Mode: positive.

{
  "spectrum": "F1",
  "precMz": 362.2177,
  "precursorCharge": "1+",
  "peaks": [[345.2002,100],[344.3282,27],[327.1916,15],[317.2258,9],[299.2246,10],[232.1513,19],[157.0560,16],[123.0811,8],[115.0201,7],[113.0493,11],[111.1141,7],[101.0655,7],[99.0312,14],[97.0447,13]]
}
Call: The ion is C17H32NO7+. A better scan would help confirm this. Some main peaks are unassigned, so the spectrum may be mixed. RT = 181 s

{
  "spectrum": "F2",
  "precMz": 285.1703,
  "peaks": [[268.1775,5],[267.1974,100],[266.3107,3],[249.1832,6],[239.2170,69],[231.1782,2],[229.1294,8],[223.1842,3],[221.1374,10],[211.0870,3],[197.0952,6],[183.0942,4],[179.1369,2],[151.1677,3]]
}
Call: The ion is C15H25O5+. A better scan would help confirm this. Some main peaks are unassigned, so the spectrum may be mixed. RT = 173 s

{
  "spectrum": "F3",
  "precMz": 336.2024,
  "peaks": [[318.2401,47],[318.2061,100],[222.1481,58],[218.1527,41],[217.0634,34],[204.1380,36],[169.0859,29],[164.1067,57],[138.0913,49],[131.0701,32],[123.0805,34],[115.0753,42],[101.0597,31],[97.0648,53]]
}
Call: Ion formula probably C15H30NO7+. This ion alone may not settle the call. RT = 178 s.
Peak assignments: 222.1481: C13H20NO2+; 218.1527: C14H20NO+; 204.1380: C13H18NO+; 169.0859: C9H13O3+; 164.1067: C10H14NO+; 138.0913: C8H12NO+; 131.0701: C6H11O3+; 123.0805: C8H11O+; 115.0753: C6H11O2+; 101.0597: C5H9O2+; 97.0648: C6H9O+

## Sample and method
Organism or sample type: Homo sapiens
Acquired on: LTQ Orbitrap Velos
Method: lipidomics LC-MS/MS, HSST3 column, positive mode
Treatment: mock infection (control)
Material: primary lung fibroblasts
Time: 12 h
Study: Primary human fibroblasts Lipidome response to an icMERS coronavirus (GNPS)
